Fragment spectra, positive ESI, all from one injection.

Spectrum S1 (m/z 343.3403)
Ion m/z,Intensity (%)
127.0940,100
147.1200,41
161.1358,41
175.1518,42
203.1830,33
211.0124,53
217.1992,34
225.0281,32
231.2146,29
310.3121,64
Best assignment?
No confident match or formula. RT 14.4 min.

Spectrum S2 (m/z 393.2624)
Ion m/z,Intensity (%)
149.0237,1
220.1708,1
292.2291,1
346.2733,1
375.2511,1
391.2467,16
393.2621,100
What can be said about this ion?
No annotation. RT 13.7 min.

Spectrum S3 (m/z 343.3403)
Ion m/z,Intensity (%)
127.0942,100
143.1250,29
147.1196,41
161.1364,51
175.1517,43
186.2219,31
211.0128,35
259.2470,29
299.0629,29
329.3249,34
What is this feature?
No confident match or formula. RT 11.9 min.

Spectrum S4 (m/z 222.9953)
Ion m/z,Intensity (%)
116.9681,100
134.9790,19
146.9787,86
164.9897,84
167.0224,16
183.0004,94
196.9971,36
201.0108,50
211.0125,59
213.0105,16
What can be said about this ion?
Probably not a sample metabolite as such: calcium adduct ion, CaC5H11O5S+. Confidence 0.85. RT 13.6 min.

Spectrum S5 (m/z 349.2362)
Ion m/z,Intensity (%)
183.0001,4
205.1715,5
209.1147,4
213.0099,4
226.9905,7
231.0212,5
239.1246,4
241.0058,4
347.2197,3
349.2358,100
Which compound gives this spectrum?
Not annotated. RT 13.7 min.

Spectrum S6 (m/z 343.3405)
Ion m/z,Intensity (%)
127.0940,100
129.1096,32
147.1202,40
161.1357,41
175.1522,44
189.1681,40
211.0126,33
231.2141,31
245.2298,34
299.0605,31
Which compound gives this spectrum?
No confident match or formula. RT 11.2 min.

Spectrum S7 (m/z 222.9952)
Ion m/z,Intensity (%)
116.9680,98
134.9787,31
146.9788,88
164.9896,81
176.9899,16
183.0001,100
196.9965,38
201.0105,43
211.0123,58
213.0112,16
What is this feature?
Probably not a sample metabolite as such: calcium adduct ion, CaC5H11O5S+. Confidence 0.85. RT 14.5 min.

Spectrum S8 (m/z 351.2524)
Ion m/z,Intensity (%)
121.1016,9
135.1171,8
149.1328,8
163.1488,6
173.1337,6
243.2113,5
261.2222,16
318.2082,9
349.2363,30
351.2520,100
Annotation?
Ion formula probably C21H35O4+. Confidence 0.63. RT 12.9 min.
Assigned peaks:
121.1016 = C9H13+
135.1171 = C10H15+
149.1328 = C11H17+
163.1488 = C12H19+
173.1337 = C13H17+
243.2113 = C18H27+
261.2222 = C18H29O+ (loss of C3H6O3)
351.2520 = C21H35O4+ (precursor)

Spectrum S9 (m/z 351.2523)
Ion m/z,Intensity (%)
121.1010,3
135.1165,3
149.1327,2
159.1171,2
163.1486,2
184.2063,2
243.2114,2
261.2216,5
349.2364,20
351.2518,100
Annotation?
Ion formula probably C21H35O4+. RT 12.8 min.

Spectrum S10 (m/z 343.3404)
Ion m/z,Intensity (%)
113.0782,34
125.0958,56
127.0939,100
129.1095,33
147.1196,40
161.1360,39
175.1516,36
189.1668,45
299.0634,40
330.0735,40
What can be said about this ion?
Not annotated. RT 10.4 min.

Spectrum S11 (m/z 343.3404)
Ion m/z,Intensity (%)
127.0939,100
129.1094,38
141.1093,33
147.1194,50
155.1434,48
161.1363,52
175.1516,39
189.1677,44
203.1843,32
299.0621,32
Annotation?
No confident match or formula. RT 11.0 min.

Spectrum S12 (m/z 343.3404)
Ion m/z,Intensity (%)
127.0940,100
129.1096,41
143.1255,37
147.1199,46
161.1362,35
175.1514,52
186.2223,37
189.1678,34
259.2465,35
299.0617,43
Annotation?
No annotation. RT 11.2 min.

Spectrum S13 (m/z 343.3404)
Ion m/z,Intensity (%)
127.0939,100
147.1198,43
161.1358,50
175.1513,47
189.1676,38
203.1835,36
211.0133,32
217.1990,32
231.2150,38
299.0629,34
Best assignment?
Unassigned. RT 11.6 min.

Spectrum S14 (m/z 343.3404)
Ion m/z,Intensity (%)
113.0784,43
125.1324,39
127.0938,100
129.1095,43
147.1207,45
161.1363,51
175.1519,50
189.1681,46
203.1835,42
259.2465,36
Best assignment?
Fragments with one fitting formula: 125.1324 C9H17+. RT 11.7 min.

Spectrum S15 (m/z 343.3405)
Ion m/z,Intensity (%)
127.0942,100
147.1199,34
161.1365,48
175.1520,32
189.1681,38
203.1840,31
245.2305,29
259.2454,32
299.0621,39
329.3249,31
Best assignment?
Unassigned. RT 11.3 min.

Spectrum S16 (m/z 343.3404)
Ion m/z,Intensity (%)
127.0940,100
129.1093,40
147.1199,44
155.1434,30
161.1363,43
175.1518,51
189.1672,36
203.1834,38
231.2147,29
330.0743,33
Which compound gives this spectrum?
No annotation. RT 11.0 min.

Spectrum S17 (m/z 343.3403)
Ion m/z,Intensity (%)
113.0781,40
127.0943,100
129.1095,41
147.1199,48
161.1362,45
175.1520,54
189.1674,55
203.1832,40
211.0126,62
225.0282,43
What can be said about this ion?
Unassigned. RT 14.7 min.

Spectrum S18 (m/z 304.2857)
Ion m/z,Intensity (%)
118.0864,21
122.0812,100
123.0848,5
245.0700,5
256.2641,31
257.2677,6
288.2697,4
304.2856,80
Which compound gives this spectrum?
Formula candidates: C17H38NO3+ 0.65. Under C17H38NO3+: peaks explained: 256.2641 C16H34NO+, 122.0812 C4H12NO3+, 118.0864 C5H12NO2+. RT 10.0 min.

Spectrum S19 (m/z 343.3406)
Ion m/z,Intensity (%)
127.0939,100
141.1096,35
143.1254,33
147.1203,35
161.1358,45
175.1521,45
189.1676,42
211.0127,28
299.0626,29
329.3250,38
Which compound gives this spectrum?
Unknown. RT 11.4 min.

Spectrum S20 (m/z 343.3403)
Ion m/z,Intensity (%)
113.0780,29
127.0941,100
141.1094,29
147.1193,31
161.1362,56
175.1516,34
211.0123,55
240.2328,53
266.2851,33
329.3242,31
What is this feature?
No confident match or formula. RT 13.3 min.

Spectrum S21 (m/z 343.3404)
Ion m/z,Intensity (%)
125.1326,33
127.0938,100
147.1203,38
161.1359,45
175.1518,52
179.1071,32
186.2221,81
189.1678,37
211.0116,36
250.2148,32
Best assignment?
Fragments with one fitting formula: 125.1326 C9H17+. RT 12.0 min.

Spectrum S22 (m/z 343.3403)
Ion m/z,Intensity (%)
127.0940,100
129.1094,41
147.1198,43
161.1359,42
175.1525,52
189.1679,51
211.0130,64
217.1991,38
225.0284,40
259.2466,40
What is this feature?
Unassigned. RT 13.8 min.

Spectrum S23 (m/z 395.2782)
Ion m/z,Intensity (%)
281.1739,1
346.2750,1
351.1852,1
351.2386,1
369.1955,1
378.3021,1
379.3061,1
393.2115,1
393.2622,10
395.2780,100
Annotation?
Formula candidates: C23H39O5+ 0.19. RT 14.2 min.

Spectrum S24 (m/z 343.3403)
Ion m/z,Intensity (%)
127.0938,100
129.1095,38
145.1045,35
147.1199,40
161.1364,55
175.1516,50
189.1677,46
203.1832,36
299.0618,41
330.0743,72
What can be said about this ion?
No confident match or formula. RT 10.1 min.

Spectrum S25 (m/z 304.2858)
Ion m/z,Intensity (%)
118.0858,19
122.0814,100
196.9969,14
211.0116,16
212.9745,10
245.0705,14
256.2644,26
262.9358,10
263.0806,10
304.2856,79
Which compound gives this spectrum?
Tentatively N,N-bis(2-hydroxyethyl)tridecan-1-amine oxide, CCCCCCCCCCCCC[N+]([O-])(CCO)CCO or a related isomer (C17H37NO3, [M+H]+). This scan alone may not settle the call. Confidence 0.55. RT 10.2 min.
Possible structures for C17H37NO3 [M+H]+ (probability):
N,N-bis(2-hydroxyethyl)tridecan-1-amine oxide, CCCCCCCCCCCCC[N+]([O-])(CCO)CCO: 55%
none of these: 45%
Assigned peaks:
118.0858 = C5H12NO2+
122.0814 = C4H12NO3+
256.2644 = C16H34NO+ (loss of CH4O2)
304.2856 = C17H38NO3+ (precursor)

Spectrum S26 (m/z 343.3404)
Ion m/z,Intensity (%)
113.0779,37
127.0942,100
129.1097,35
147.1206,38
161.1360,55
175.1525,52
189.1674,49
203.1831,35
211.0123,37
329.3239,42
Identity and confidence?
No annotation. RT 11.6 min.

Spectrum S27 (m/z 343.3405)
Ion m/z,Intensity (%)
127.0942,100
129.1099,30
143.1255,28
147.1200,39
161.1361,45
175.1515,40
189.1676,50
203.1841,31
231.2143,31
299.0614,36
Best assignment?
Not annotated. RT 11.5 min.

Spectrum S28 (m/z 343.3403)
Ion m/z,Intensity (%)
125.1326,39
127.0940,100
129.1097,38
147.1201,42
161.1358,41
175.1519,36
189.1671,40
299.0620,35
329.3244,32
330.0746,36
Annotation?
Fragments with one fitting formula: 125.1326 C9H17+. RT 10.6 min.

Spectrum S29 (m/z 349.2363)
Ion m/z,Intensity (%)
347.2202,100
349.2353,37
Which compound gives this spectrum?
Formula candidates: C21H33O4+ 0.31. RT 12.5 min.

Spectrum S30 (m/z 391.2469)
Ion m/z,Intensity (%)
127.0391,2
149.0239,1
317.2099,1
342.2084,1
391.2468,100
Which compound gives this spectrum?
Ion formula probably C23H35O5+. Confidence 0.83. RT 12.7 min.
Assigned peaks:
127.0391 = C6H7O3+
149.0239 = C8H5O3+
317.2099 = C20H29O3+ (loss of C3H6O2)
391.2468 = C23H35O5+ (precursor)

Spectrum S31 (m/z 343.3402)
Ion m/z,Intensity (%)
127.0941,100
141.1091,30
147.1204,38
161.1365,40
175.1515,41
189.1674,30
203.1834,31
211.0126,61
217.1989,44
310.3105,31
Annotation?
Unassigned. RT 14.5 min.

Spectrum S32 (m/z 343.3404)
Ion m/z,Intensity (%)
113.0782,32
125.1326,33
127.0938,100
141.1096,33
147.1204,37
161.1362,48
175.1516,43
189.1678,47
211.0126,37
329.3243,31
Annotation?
Fragments with one fitting formula: 125.1326 C9H17+. RT 11.8 min.

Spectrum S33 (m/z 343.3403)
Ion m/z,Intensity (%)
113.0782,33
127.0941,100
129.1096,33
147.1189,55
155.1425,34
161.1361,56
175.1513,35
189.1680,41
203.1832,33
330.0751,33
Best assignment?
Not annotated. RT 10.8 min.

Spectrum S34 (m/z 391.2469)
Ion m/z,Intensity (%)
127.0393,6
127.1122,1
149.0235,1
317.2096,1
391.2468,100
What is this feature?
Ion formula probably C23H35O5+. Confidence 0.81. RT 12.9 min.
Assigned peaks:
127.0393 = C6H7O3+
127.1122 = C8H15O+
149.0235 = C8H5O3+
317.2096 = C20H29O3+ (loss of C3H6O2)
391.2468 = C23H35O5+ (precursor)

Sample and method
Species: Nocardia
Acquired on: maXis
Preparation in this study: Cultures grown in DMBgly, KsB, MM9 or R4 media; extracts analysed by LC-MS/MS on a maXis qTOF.
Strain: IFM0406
Data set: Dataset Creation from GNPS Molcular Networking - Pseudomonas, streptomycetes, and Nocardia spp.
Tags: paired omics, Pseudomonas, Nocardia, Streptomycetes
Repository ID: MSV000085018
